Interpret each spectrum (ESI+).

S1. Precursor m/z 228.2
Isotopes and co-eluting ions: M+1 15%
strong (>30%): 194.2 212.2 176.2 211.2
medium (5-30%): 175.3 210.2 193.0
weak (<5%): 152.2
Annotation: Best ion formula, uncertain: C13H26NO2+. A better scan would help confirm this. tR 35.5 min. Energy setting: 35.

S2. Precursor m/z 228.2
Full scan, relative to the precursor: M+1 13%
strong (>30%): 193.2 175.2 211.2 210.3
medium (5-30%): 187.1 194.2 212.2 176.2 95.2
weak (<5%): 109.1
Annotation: Best ion formula, uncertain: C13H26NO2+. A better scan would help confirm this. tR 35.5 min. Energy setting: 35.

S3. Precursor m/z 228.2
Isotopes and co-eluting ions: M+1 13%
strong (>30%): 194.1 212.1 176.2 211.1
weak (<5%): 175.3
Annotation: Best ion formula, uncertain: C13H26NO2+. A better scan would help confirm this. tR 35.5 min. Energy setting: 35.

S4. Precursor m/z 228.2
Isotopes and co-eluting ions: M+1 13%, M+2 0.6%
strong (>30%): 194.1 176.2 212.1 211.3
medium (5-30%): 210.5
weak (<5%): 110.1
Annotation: Best ion formula, uncertain: C13H26NO2+. A better scan would help confirm this. tR 35.5 min. Energy setting: 35.

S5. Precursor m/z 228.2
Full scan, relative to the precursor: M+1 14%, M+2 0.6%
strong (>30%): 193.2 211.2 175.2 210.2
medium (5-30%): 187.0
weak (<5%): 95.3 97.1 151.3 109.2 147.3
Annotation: Best ion formula, uncertain: C13H26NO2+. A better scan would help confirm this. tR 35.6 min. Energy setting: 35.

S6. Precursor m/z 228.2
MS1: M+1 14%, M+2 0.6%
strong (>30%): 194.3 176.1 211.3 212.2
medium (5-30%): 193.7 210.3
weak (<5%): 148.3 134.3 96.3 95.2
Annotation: Best ion formula, uncertain: C13H26NO2+. A better scan would help confirm this. tR 35.6 min. Energy setting: 35.

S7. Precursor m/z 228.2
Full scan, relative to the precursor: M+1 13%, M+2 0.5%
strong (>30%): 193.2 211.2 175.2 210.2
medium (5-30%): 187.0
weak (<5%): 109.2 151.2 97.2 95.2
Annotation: Best ion formula, uncertain: C13H26NO2+. A better scan would help confirm this. tR 35.6 min. Energy setting: 35.

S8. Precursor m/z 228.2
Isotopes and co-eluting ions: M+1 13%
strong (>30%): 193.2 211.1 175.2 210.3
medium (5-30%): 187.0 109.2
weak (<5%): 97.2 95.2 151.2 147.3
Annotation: Ion formula C13H26NO2+; adduct and structure open. A better scan would help confirm this. tR 35.6 min. Energy setting: 35.

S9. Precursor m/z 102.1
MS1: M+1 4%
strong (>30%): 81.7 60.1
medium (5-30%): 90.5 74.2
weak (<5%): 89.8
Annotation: Best ion formula, uncertain: C5H12NO+. A better scan would help confirm this. tR 35.6 min. Energy setting: 35.

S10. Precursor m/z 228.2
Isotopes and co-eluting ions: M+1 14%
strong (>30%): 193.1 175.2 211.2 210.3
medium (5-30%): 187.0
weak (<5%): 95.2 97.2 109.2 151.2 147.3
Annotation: Ion formula C13H26NO2+; adduct and structure open. A better scan would help confirm this. tR 35.7 min. Energy setting: 35.

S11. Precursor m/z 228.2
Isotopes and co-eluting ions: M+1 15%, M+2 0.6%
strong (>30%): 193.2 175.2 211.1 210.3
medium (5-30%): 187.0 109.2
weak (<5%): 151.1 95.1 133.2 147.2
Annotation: Ion formula C13H26NO2+; adduct and structure open. A better scan would help confirm this. tR 35.7 min. Energy setting: 35.

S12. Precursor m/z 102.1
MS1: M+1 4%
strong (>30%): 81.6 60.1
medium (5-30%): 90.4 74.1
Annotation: Best ion formula, uncertain: C5H12NO+. A better scan would help confirm this. tR 35.8 min. Energy setting: 35.

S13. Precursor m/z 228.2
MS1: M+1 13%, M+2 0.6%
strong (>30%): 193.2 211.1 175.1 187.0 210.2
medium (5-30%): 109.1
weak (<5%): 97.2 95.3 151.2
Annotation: Ion formula C13H26NO2+; adduct and structure open. A better scan would help confirm this. tR 35.8 min. Energy setting: 35.

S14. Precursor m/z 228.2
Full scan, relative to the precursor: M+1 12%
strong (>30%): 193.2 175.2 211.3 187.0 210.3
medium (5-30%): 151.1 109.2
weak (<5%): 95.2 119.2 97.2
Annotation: Ion formula C13H26NO2+; adduct and structure open. A better scan would help confirm this. tR 35.8 min. Energy setting: 35.

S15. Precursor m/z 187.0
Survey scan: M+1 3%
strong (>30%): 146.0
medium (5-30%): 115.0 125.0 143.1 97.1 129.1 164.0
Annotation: Reads as inorganic or metal-containing ion. A better scan would help confirm this. Confidence 0.78. tR 35.9 min. Energy setting: 35.

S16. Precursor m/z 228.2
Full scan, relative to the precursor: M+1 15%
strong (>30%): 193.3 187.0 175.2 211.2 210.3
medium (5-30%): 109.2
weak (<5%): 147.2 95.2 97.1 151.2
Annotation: Best ion formula, uncertain: C13H26NO2+. A better scan would help confirm this. tR 35.9 min. Energy setting: 35.

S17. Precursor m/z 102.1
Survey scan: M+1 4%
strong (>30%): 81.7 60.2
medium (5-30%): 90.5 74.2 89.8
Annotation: Best ion formula, uncertain: C5H12NO+. A better scan would help confirm this. tR 35.9 min. Energy setting: 35.

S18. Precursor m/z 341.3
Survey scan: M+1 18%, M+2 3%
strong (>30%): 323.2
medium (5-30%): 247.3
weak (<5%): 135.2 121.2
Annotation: Best ion formula, uncertain: C23H33O2+. The call may need more than this one scan. tR 35.9 min. Energy setting: 35.

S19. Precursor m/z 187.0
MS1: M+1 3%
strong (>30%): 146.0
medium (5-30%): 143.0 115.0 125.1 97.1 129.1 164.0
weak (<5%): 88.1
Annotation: Reads as inorganic or metal-containing ion. A better scan would help confirm this. Confidence 0.77. tR 35.9 min. Energy setting: 35.

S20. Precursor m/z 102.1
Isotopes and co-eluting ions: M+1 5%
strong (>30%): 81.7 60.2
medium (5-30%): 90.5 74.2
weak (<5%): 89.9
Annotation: Best ion formula, uncertain: C5H12NO+. A better scan would help confirm this. tR 35.9 min. Energy setting: 35.

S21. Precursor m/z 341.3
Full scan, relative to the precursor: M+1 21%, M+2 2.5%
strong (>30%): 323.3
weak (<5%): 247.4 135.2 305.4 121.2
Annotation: Best ion formula, uncertain: C23H33O2+. The call may need more than this one scan. tR 35.9 min. Energy setting: 35.

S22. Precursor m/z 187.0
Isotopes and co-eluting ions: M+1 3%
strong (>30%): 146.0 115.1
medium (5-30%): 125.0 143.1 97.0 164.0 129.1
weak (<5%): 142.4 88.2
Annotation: Reads as inorganic or metal-containing ion. A better scan would help confirm this. Confidence 0.78. tR 35.9 min. Energy setting: 35.

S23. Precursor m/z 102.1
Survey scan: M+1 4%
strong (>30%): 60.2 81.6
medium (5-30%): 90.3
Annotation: Best ion formula, uncertain: C5H12NO+. A better scan would help confirm this. tR 36.0 min. Energy setting: 35.

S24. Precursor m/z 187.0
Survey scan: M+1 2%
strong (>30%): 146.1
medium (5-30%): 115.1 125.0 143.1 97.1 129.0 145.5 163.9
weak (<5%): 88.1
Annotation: Reads as inorganic or metal-containing ion. A better scan would help confirm this. Confidence 0.78. tR 36.0 min. Energy setting: 35.

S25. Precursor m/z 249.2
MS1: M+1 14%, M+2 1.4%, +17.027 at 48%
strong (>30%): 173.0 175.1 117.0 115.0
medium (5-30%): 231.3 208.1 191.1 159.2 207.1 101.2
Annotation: Best ion formula, uncertain: C13H29O4+. The call may need more than this one scan. tR 36.0 min. Energy setting: 35.

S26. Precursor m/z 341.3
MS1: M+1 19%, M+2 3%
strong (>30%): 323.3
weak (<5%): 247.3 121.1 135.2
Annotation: Best ion formula, uncertain: C23H33O2+. The call may need more than this one scan. tR 36.0 min. Energy setting: 35.

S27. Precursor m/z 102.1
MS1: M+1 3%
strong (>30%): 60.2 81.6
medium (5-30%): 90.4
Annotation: Best ion formula, uncertain: C5H12NO+. A better scan would help confirm this. tR 36.0 min. Energy setting: 35.

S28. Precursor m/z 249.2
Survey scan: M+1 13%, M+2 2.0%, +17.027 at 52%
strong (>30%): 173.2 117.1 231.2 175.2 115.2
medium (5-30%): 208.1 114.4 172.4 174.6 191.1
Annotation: Best ion formula, uncertain: C13H29O4+. The call may need more than this one scan. tR 36.0 min. Energy setting: 35.

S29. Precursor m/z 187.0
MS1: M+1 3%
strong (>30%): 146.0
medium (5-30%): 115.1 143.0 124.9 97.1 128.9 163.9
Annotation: Reads as inorganic or metal-containing ion. A better scan would help confirm this. Confidence 0.78. tR 36.0 min. Energy setting: 35.

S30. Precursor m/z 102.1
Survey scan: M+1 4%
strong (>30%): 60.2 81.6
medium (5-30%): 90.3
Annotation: Best ion formula, uncertain: C5H12NO+. A better scan would help confirm this. tR 36.0 min. Energy setting: 35.

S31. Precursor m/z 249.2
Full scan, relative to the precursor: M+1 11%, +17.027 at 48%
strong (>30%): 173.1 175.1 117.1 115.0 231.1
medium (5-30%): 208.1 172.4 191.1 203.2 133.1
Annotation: Best ion formula, uncertain: C13H29O4+. The call may need more than this one scan. tR 36.1 min. Energy setting: 35.

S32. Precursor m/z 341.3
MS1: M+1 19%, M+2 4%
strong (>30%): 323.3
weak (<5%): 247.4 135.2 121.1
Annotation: Best ion formula, uncertain: C23H33O2+. The call may need more than this one scan. tR 36.1 min. Energy setting: 35.

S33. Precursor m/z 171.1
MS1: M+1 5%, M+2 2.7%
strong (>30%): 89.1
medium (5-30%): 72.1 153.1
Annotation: Best ion formula, uncertain: C9H19N2O+. The call may need more than this one scan. tR 36.1 min. Energy setting: 35.

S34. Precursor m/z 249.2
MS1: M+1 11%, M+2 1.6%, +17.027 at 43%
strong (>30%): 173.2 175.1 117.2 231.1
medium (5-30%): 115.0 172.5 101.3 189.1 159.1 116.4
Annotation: Best ion formula, uncertain: C13H29O4+. The call may need more than this one scan. tR 36.1 min. Energy setting: 35.

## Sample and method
Listed for the study as a whole: Physcomitrium patens, blank sample
Instrument: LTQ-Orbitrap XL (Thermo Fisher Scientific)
Run details: strain: Gransden; treatment: control; tissue: gametophore
Study: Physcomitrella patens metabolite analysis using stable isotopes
